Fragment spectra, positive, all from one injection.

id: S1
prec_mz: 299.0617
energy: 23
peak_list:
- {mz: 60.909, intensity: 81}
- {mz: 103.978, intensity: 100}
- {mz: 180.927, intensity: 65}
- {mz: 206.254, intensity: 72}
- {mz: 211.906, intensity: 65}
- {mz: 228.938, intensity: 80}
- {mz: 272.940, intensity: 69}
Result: Likely inorganic or metal-containing ion. (p = 0.65). RT = 24.6 min

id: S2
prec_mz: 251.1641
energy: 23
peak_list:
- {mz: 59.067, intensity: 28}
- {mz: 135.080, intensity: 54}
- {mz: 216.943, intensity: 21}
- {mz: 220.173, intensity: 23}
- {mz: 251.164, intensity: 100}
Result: Composition C15H23O3+; not identified further. RT = 24.7 min

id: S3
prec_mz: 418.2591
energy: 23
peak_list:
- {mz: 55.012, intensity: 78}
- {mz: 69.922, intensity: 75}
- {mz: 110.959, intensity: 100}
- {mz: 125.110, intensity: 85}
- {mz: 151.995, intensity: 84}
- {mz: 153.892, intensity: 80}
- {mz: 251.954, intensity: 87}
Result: Ion formula probably C24H36NO5+. Another ion of the same compound would help confirm this. Some main peaks are unassigned, so the spectrum may be mixed. RT = 24.8 min

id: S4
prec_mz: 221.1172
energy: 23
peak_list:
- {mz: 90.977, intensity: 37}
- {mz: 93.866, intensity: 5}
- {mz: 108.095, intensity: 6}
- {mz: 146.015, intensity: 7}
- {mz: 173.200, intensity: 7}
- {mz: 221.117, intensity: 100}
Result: Ion formula probably C13H17O3+. Possibly formed in the source. RT = 24.6 min

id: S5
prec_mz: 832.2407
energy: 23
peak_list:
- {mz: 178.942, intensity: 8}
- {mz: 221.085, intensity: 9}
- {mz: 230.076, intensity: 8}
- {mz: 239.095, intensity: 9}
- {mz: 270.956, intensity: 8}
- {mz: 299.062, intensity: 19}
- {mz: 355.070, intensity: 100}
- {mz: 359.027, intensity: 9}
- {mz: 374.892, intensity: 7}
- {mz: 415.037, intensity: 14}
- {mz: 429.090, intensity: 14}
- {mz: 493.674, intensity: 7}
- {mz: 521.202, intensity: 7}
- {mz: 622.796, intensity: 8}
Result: Likely siloxane background ion. A better scan would help confirm this. (p = 0.93). RT = 24.7 min

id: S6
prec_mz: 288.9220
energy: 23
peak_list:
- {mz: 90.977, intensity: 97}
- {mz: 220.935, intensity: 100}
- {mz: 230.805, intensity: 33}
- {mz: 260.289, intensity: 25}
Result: Likely inorganic or metal-containing ion. (p = 0.65). RT = 24.9 min

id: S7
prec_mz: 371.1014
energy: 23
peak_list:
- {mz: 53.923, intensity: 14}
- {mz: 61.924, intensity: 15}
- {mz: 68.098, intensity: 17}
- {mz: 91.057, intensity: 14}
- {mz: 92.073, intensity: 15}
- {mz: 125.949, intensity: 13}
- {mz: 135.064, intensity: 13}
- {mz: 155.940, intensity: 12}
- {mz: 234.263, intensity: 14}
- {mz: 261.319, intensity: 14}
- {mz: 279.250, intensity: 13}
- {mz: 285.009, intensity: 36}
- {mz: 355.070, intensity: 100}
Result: Likely siloxane background ion. A better scan would help confirm this. (p = 0.93). RT = 24.9 min

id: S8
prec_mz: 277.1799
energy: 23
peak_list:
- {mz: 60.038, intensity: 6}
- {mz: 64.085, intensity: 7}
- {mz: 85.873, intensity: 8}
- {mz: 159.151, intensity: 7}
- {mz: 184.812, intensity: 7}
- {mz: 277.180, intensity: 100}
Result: Ion formula probably C17H25O3+. A better scan would help confirm this. RT = 24.7 min

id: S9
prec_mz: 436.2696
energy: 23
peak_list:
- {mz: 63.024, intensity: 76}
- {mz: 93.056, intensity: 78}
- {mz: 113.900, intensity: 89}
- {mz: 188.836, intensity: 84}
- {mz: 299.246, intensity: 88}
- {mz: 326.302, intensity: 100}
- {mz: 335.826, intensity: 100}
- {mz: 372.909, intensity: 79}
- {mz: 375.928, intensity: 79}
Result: Ion formula probably C24H38NO6+. A better scan would help confirm this. Some main peaks are unassigned, so the spectrum may be mixed. RT = 24.8 min

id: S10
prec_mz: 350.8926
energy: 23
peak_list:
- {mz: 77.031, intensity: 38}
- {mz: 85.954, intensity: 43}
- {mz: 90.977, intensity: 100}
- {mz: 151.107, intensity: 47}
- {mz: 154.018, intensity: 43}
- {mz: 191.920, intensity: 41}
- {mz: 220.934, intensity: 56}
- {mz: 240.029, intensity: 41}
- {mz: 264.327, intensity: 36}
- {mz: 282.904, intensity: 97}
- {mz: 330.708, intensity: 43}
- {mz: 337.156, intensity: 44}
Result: Likely inorganic or metal-containing ion. A better scan would help confirm this. (p = 0.78). RT = 24.9 min

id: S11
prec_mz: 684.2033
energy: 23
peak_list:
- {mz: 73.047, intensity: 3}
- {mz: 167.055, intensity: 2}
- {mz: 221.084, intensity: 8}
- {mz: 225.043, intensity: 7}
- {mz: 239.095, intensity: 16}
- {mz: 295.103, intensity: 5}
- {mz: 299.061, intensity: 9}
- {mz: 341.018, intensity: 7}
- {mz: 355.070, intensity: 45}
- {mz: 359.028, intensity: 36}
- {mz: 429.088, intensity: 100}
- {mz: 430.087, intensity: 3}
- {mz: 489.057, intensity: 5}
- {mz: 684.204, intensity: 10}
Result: Likely siloxane background ion. (p = 0.95). RT = 24.6 min

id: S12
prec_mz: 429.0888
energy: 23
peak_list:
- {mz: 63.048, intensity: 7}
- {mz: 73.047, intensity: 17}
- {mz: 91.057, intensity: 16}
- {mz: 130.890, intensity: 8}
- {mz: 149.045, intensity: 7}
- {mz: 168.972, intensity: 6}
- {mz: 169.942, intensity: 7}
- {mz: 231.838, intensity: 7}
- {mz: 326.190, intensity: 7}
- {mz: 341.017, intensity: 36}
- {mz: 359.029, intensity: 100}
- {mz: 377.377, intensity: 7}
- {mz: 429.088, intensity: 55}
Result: Likely siloxane background ion. (p = 0.95). RT = 24.7 min

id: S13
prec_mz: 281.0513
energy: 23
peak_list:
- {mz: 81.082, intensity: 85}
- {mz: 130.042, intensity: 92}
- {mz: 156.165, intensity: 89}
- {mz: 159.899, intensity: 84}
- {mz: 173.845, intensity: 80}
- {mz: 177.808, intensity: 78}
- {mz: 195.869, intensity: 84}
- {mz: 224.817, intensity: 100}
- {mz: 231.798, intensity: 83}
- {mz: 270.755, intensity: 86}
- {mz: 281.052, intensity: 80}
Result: Likely inorganic or metal-containing ion. (p = 0.65). RT = 24.7 min

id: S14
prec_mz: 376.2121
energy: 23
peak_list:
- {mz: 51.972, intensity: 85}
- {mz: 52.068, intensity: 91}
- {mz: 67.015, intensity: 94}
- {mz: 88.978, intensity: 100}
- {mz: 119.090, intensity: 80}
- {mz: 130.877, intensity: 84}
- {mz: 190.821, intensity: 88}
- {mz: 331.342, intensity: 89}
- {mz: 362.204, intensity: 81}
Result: Ion formula probably C21H30NO5+. A better scan would help confirm this. Some main peaks are unassigned, so the spectrum may be mixed. RT = 24.8 min

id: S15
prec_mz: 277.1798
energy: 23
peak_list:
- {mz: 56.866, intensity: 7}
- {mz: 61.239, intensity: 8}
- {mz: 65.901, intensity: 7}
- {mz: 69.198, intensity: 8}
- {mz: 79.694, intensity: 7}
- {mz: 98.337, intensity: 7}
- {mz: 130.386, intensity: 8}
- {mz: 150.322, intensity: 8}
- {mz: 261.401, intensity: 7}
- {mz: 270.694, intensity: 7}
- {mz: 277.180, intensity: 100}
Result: Ion formula probably C17H25O3+. A better scan would help confirm this. RT = 24.9 min

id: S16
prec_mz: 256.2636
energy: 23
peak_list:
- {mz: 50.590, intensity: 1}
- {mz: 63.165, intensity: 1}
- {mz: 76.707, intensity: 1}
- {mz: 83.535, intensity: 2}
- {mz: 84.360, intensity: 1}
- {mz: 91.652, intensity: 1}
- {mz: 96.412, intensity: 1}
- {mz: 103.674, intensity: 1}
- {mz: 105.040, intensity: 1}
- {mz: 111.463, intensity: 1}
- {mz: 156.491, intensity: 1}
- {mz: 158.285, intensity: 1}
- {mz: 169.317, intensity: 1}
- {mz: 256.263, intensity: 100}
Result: Ion formula probably C16H34NO+. A better scan would help confirm this. RT = 24.7 min

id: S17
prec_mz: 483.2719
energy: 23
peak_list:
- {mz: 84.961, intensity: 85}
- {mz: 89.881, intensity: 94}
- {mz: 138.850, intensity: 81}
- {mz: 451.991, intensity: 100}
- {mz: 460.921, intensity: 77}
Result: Ion formula probably C27H40NaO6+. Another ion of the same compound would help confirm this. Some main peaks are unassigned, so the spectrum may be mixed. RT = 24.7 min

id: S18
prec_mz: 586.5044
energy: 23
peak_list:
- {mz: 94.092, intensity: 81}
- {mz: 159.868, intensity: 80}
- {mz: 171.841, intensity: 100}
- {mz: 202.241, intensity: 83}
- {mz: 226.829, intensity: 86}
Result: Likely inorganic or metal-containing ion. (p = 0.65). RT = 25.0 min

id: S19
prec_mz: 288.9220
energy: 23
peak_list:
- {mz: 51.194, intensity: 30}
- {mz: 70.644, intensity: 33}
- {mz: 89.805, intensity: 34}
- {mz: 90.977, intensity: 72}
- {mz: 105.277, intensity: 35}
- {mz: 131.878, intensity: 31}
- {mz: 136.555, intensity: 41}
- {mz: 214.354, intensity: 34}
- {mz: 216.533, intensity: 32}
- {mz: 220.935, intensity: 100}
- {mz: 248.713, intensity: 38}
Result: Likely inorganic or metal-containing ion. A better scan would help confirm this. (p = 0.78). RT = 24.6 min

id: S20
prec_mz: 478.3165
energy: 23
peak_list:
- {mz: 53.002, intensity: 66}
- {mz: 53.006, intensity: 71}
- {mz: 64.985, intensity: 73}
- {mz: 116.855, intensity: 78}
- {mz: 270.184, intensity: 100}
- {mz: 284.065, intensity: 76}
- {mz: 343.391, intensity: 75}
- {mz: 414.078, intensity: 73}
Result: Ion formula probably C27H44NO6+. A better scan would help confirm this. Some main peaks are unassigned, so the spectrum may be mixed. RT = 24.6 min

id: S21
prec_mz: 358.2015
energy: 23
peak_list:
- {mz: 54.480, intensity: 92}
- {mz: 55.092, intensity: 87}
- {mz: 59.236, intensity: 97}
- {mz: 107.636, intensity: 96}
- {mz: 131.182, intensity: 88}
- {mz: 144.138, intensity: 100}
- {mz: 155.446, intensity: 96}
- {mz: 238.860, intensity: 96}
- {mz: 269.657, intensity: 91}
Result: Ion formula probably C21H28NO4+. A better scan would help confirm this. Some main peaks are unassigned, so the spectrum may be mixed. RT = 25.0 min

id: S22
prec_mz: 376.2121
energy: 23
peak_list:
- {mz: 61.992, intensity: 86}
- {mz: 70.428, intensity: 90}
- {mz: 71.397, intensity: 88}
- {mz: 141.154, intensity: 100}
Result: Ion formula probably C21H30NO5+. A better scan would help confirm this. Some main peaks are unassigned, so the spectrum may be mixed. RT = 24.9 min

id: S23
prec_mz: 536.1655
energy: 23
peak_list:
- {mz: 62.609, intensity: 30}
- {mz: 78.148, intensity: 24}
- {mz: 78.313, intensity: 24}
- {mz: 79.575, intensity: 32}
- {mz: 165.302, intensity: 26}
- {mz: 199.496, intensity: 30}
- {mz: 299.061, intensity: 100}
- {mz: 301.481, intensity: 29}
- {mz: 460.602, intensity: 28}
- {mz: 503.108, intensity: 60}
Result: Likely siloxane background ion. A better scan would help confirm this. (p = 0.93). RT = 24.8 min

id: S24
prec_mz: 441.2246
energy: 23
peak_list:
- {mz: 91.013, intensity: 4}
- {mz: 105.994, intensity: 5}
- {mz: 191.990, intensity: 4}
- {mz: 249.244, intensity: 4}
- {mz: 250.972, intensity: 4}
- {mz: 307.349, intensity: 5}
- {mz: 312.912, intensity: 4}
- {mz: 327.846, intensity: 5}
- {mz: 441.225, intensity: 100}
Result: Ion formula probably C24H34NaO6+. A better scan would help confirm this. RT = 24.5 min

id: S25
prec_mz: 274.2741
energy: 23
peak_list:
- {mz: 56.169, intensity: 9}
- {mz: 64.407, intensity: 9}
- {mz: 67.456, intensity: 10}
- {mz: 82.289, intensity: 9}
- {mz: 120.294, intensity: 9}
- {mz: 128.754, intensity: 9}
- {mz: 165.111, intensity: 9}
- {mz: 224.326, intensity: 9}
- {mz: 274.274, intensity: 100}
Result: Ion formula probably C16H36NO2+. A better scan would help confirm this. RT = 24.7 min

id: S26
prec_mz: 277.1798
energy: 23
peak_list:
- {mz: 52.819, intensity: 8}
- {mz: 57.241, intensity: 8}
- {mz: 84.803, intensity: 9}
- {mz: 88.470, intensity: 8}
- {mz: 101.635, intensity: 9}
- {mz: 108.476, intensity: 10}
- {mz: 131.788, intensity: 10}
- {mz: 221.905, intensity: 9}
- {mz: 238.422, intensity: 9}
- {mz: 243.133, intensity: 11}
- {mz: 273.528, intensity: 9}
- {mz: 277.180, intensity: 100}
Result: Ion formula probably C17H25O3+. A better scan would help confirm this. RT = 24.5 min

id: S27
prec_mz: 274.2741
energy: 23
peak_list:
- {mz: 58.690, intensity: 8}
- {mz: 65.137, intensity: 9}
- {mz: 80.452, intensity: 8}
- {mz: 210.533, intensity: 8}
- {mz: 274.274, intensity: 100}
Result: Ion formula probably C16H36NO2+. A better scan would help confirm this. RT = 24.8 min

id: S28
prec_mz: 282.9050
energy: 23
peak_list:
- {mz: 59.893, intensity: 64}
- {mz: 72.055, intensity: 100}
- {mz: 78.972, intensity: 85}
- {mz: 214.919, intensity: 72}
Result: Likely inorganic or metal-containing ion. (p = 0.65). RT = 24.6 min

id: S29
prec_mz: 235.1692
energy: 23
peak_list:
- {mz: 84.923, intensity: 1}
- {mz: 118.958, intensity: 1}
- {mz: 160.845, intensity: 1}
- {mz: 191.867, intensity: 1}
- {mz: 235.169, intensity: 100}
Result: Ion formula probably C15H23O2+. RT = 24.8 min

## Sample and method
Sample origin: Homo sapiens
Instrument: Thermo Orbitrap Exploris 240
Study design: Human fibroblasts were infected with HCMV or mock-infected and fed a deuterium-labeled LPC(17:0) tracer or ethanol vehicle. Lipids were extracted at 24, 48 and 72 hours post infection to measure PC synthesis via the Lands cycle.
Material: cultured fibroblast cells
Strain: HFF-hTERT fibroblasts
Treatment: mock infection
Time: 72 hours post infection
This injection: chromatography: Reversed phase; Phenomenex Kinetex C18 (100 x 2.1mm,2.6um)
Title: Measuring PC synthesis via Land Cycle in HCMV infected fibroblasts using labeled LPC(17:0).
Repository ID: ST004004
